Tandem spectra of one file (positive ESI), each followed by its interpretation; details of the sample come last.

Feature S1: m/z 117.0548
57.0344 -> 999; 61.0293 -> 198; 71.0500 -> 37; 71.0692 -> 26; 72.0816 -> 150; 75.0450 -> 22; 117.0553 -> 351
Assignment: Ion C5H9O3+, likely [M+H]+ of C5H8O3; structure open. Estimated probability 0.75. Retention time: 3.5 min.
Peak assignments: 117.0553: precursor; 61.0293: C2H5O2+ loss of C3H4O; 57.0344: C3H5O+ loss of C2H4O2

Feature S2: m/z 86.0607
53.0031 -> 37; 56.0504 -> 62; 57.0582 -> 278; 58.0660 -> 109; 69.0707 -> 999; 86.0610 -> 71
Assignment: Mass differences fit CO to 58.0660. Retention time: 3.5 min.

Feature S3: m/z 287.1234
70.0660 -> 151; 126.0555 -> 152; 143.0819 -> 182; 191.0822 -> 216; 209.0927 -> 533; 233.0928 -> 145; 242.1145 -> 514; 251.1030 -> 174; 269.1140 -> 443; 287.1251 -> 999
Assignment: Tentative composition C12H19N2O6+. This ion alone may not settle the call. Estimated probability 0.77. Retention time: 3.5 min.
Peak assignments: 287.1251: precursor; 269.1140: C12H17N2O5+ loss of H2O; 251.1030: C12H15N2O4+ loss of 2 H2O; 233.0928: C12H13N2O3+ loss of 3 H2O; 209.0927: C10H13N2O3+ loss of C2H6O3; 191.0822: C10H11N2O2+ loss of C2H8O4; 143.0819: C6H11N2O2+; 126.0555: C6H8NO2+; 70.0660: C4H8N+

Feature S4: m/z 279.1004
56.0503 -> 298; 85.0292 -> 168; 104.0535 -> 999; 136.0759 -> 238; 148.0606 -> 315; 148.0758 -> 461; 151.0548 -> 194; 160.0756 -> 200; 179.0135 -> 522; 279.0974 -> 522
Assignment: Tentative formulas, best first: C10H19N2O5S+ 0.72. Top candidate: [M+H]+ of C10H18N2O5S. If C10H19N2O5S+: assigned ions: 179.0135 C4H7N2O4S+, 151.0548 C4H11N2O2S+, 148.0758 C9H10NO+, 148.0606 C5H10NO4+, 136.0759 C8H10NO+, 104.0535 C4H10NS+, 85.0292 C4H5O2+, 56.0503 C3H6N+. Retention time: 3.5 min.

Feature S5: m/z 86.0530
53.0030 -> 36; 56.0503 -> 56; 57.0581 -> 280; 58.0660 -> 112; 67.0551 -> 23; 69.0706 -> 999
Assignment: Not annotated. Retention time: 3.5 min.

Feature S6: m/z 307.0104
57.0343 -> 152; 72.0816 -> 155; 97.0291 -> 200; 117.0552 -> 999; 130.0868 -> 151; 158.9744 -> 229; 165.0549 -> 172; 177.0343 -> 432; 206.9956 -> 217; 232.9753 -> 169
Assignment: Low-mass fragments fit 97.0291 C5H5O2+, 72.0816 C4H10N+, 57.0343 C3H5O+. Retention time: 3.5 min.

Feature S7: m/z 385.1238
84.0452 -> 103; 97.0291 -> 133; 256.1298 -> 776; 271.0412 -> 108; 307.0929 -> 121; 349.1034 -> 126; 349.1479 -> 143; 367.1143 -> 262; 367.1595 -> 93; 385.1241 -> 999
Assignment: Mass differences fit H2O to 367.1143, HCl to 349.1479, 2 H2O to 349.1034. Low-mass fragments fit 97.0291 C5H5O2+, 84.0452 C4H6NO+. Retention time: 3.5 min.

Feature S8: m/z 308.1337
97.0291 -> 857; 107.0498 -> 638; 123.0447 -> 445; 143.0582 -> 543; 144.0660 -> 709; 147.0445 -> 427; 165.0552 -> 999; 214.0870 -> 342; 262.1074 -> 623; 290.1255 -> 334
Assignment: Ion C12H22NO8+, likely [M+H]+ of C12H21NO8; structure open. Estimated probability 0.79. Retention time: 3.5 min.
Peak assignments: 290.1255: C12H20NO7+ loss of H2O; 165.0552: C9H9O3+; 147.0445: C9H7O2+; 144.0660: C6H10NO3+; 123.0447: C7H7O2+; 107.0498: C7H7O+; 97.0291: C5H5O2+

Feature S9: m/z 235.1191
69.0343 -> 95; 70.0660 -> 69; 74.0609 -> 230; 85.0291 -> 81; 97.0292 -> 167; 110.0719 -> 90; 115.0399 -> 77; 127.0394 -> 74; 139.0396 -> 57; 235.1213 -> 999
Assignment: Tentative formulas, best first: C11H15N4O2+ 0.12. Low-mass fragments fit 115.0399 C5H7O3+, 110.0719 C5H8N3+, 85.0291 C4H5O2+, 74.0609 C3H8NO+, 70.0660 C4H8N+, 69.0343 C4H5O+. Possible markers: 110.0719 (histidine immonium), 70.0660 (proline immonium). Retention time: 3.5 min.

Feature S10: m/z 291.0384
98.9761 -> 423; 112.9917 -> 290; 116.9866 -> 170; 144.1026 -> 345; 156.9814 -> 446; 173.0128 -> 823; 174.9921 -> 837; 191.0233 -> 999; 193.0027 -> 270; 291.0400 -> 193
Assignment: Reads as metal adduct ion. Estimated probability 0.60. Retention time: 3.5 min.

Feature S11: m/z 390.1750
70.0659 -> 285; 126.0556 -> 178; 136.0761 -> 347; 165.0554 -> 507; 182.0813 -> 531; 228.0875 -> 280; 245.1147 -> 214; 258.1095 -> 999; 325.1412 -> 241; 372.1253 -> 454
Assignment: Tentative composition C17H28NO9+. The call may need more than this one scan. Estimated probability 0.65. Retention time: 3.5 min.
Peak assignments: 228.0875: C10H14NO5+; 182.0813: C9H12NO3+; 165.0554: C9H9O3+

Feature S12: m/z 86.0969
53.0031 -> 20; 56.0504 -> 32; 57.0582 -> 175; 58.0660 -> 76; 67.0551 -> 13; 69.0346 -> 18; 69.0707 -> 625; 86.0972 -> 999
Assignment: Mass differences fit NH3 to 69.0707, C2H4 to 58.0660. Low-mass fragments fit 69.0707 C5H9+, 58.0660 C3H8N+. Retention time: 3.5 min.

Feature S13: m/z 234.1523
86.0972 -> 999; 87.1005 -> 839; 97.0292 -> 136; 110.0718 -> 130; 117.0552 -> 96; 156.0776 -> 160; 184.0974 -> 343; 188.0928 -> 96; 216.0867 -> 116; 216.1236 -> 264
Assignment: Low-mass fragments fit 86.0972 C5H12N+. Possible markers: 86.0972 (leucine or isoleucine immonium). Retention time: 3.5 min.

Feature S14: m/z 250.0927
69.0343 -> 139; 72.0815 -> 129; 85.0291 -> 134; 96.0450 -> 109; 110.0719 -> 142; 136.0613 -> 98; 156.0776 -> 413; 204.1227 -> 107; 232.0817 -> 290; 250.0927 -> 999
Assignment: Low-mass fragments fit 156.0776 C6H10N3O2+, 110.0719 C5H8N3+, 96.0450 C5H6NO+, 85.0291 C4H5O2+, 72.0815 C4H10N+, 69.0343 C4H5O+. Possible markers: 110.0719 (histidine immonium). Retention time: 3.5 min.

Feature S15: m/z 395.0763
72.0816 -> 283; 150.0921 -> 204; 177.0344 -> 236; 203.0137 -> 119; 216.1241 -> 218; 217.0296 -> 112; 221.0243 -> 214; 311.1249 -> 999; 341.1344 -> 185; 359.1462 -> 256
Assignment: Low-mass fragments fit 150.0921 C9H12NO+, 72.0816 C4H10N+. Retention time: 3.5 min.

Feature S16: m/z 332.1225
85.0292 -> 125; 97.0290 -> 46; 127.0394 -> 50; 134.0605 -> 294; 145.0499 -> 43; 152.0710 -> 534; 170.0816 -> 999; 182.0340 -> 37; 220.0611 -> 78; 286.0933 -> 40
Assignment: Low-mass fragments fit 170.0816 C8H12NO3+, 152.0710 C8H10NO2+, 127.0394 C6H7O3+, 85.0292 C4H5O2+. Retention time: 3.5 min.

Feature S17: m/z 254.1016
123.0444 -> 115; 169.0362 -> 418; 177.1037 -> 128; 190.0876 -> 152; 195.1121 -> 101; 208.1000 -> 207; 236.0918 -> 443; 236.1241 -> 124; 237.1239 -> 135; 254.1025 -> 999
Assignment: Tentative composition C12H16NO5+. Estimated probability 0.82. Retention time: 3.5 min.
Peak assignments: 254.1025: precursor; 236.0918: C12H14NO4+ loss of H2O; 190.0876: C11H12NO2+ loss of CH2O2 + H2O; 123.0444: C7H7O2+

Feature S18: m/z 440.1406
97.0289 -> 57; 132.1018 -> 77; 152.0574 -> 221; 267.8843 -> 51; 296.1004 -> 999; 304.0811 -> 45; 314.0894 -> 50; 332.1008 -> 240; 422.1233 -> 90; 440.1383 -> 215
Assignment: Low-mass fragments fit 97.0289 C5H5O2+. Retention time: 3.5 min.

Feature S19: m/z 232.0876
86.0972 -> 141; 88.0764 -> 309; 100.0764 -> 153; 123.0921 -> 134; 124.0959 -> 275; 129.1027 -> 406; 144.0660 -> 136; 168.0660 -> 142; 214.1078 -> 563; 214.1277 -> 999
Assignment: Low-mass fragments fit 129.1027 C6H13N2O+. Retention time: 3.5 min.

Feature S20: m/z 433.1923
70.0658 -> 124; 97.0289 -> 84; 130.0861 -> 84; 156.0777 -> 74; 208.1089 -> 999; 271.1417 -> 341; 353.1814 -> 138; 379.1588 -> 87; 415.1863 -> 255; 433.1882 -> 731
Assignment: Tentative formulas, best first: C17H29N4O9+ 0.16. Mass differences fit C6H10O5 to 271.1417. Low-mass fragments fit 156.0777 C6H10N3O2+, 97.0289 C5H5O2+, 70.0658 C4H8N+. Retention time: 3.5 min.

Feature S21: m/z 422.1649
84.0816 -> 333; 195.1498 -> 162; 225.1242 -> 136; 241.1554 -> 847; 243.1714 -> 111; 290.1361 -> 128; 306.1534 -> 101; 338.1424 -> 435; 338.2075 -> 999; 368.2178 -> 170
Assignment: Low-mass fragments fit 84.0816 C5H10N+. Possible markers: 84.0816 (lysine or pipecolate immonium). Retention time: 3.5 min.

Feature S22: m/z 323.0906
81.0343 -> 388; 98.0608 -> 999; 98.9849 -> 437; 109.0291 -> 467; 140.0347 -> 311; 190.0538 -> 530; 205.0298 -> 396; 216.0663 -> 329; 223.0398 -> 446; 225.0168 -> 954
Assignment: Low-mass fragments fit 140.0347 C6H6NO3+, 109.0291 C6H5O2+, 98.0608 C5H8NO+, 81.0343 C5H5O+. Retention time: 3.5 min.

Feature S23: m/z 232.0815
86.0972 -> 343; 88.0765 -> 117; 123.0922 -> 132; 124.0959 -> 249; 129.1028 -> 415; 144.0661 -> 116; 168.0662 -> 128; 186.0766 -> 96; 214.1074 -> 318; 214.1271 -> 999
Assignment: Tentative composition C9H14NO6+. Much of the strong signal is not assigned to this ion. Retention time: 3.5 min.

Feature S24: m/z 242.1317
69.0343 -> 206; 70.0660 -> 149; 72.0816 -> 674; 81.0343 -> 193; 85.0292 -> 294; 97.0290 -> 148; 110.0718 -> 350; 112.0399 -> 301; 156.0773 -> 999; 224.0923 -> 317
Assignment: Low-mass fragments fit 110.0718 C5H8N3+, 81.0343 C5H5O+, 72.0816 C4H10N+, 70.0660 C4H8N+, 69.0343 C4H5O+. Possible markers: 110.0718 (histidine immonium). Retention time: 3.5 min.

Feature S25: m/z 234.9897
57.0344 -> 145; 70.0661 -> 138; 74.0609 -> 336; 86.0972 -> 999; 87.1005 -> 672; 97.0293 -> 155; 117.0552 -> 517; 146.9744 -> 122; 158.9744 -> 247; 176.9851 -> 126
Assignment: Low-mass fragments fit 97.0293 C5H5O2+. Retention time: 3.5 min.

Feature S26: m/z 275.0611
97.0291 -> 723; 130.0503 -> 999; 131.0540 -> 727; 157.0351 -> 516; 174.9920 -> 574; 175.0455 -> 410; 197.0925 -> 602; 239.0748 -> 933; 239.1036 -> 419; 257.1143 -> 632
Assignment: No annotation. Retention time: 3.5 min.

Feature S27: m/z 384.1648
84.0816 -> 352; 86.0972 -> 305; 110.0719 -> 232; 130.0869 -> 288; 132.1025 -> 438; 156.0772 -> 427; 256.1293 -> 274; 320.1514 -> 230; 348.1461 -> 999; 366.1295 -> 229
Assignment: Tentative composition C18H26NO8+. Estimated probability 0.56. Retention time: 3.5 min.
Peak assignments: 348.1461: C18H22NO6+ loss of 2 H2O; 320.1514: C17H22NO5+ loss of CH2O2 + H2O; 132.1025: C6H14NO2+; 130.0869: C6H12NO2+; 86.0972: C5H12N+; 84.0816: C5H10N+

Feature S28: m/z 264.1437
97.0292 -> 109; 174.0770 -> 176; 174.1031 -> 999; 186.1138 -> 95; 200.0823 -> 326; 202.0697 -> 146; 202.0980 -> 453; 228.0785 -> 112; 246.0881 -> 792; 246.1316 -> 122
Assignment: Tentative composition C11H22NO6+. This scan alone may not settle the call. Much of the strong signal is not assigned to this ion. Retention time: 3.5 min.

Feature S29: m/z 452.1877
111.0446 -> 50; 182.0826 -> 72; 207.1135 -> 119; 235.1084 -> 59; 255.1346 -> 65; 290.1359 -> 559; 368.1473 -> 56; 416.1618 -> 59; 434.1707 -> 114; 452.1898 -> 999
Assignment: Mass differences fit C6H10O5 to 290.1359. Low-mass fragments fit 111.0446 C6H7O2+. Retention time: 3.5 min.

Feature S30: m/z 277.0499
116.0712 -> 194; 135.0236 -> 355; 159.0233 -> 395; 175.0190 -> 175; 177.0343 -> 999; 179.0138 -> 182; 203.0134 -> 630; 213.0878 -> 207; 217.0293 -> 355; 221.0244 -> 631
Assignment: Reads as metal adduct ion. Estimated probability 0.55. Retention time: 3.6 min.

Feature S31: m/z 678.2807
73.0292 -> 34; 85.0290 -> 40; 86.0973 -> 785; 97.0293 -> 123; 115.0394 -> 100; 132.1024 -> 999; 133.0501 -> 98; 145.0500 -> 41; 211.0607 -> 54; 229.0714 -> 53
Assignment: Tentative formulas, best first: C26H48NO19+ 0.79. If C26H48NO19+: fragment formulas: 229.0714 C10H13O6+, 211.0607 C10H11O5+, 145.0500 C6H9O4+, 133.0501 C5H9O4+, 132.1024 C6H14NO2+, 115.0394 C5H7O3+, 97.0293 C5H5O2+, 86.0973 C5H12N+. Retention time: 3.5 min.

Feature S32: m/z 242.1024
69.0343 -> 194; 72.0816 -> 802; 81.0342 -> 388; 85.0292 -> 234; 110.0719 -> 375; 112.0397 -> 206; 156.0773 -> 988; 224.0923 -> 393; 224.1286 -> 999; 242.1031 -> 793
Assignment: Tentative composition C11H16NO5+. This ion alone may not settle the call. Estimated probability 0.61. Retention time: 3.5 min.
Peak assignments: 242.1031: precursor; 224.0923: C11H14NO4+ loss of H2O; 112.0397: C5H6NO2+; 85.0292: C4H5O2+; 81.0342: C5H5O+; 72.0816: C4H10N+; 69.0343: C4H5O+

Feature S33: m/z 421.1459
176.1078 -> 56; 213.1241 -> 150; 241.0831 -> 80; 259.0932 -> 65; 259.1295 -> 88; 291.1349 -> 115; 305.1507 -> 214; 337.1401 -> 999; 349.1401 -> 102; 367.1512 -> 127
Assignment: Unknown. Retention time: 3.5 min.

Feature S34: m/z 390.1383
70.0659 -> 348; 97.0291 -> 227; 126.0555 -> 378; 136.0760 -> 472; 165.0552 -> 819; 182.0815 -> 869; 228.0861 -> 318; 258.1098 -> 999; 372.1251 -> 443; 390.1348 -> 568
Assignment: Tentative formulas, best first: C13H26N3NaO7P+ 0.09. Mass differences fit C6H10O5 to 228.0861. Low-mass fragments fit 136.0760 C8H10NO+, 126.0555 C6H8NO2+, 97.0291 C5H5O2+, 70.0659 C4H8N+. Possible markers: 136.0760 (tyrosine immonium), 70.0659 (proline immonium). Retention time: 3.5 min.

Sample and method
Source given for the study: cereal vinegar sediment (food)
MS platform: Q Exactive HF-X
Preparation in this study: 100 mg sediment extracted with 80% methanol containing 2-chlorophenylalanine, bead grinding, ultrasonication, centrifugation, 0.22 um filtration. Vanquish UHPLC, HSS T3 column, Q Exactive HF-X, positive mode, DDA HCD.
Material: cereal vinegar sediment
Method: positive mode, HSS T3, Q Exactive HF-X
Extract: 80% methanol
Study: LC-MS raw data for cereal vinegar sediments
